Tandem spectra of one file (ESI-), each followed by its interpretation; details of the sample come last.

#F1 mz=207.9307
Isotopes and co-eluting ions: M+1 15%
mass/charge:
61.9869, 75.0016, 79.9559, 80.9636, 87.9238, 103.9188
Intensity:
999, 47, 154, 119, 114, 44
Reads as inorganic or metal-containing ion. (p = 0.80). It comes off at 1.8 min. CE 60.

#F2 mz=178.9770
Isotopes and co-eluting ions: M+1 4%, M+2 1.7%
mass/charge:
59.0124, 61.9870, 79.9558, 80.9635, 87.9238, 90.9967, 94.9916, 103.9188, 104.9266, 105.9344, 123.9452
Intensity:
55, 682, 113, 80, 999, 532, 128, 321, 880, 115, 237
Reads as inorganic or metal-containing ion. (p = 0.80). It comes off at 1.8 min. CE 60.

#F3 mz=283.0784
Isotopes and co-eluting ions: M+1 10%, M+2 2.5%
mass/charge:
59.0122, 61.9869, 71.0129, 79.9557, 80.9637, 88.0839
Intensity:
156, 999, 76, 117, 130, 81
Reads as inorganic or metal-containing ion. (p = 0.80). It comes off at 1.8 min. CE 60.

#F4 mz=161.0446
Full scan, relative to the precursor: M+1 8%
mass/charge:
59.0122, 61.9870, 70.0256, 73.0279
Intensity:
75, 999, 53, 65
Reads as inorganic or metal-containing ion. This scan alone may not settle the call. (p = 0.78). It comes off at 1.7 min. CE 60.

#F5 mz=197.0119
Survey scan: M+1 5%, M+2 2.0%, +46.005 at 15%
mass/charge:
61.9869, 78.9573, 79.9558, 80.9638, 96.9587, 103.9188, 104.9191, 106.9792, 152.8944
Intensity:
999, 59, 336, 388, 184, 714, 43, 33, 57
Reads as inorganic or metal-containing ion. (p = 0.80). It comes off at 1.7 min. CE 60.

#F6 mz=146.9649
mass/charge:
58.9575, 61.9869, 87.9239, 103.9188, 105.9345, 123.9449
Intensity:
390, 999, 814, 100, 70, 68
Reads as inorganic or metal-containing ion. (p = 0.80) The spectrum may be mixed. It comes off at 1.8 min. CE 60.

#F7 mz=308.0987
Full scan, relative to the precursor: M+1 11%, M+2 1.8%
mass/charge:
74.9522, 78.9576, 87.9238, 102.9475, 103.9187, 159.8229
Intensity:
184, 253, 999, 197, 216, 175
Ion formula C11H18NO9-; adduct and structure open. This scan alone may not settle the call. Some main peaks are unassigned, so the spectrum may be mixed. It comes off at 1.7 min. CE 60.

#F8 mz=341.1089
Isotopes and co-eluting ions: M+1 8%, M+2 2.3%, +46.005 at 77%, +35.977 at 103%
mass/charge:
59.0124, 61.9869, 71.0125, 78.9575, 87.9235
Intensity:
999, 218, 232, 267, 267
Ion formula C12H21O11-; adduct and structure open. It comes off at 1.7 min. CE 60.

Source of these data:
Species: Rattus norvegicus
Instrument: Thermo Q Exactive Orbitrap
Preparation in this study: Feces (100 mg) extracted with 75% methanol, sonicated, centrifuged and filtered; reversed-phase UPLC HSS T3 column, Thermo Q Exactive Orbitrap.
Sample metadata: health: CCl4-induced liver fibrosis; material: feces; time: 2 weeks; treatment: Rhododendron molle extract; dose: 0.07875 g/kg body weight
Project: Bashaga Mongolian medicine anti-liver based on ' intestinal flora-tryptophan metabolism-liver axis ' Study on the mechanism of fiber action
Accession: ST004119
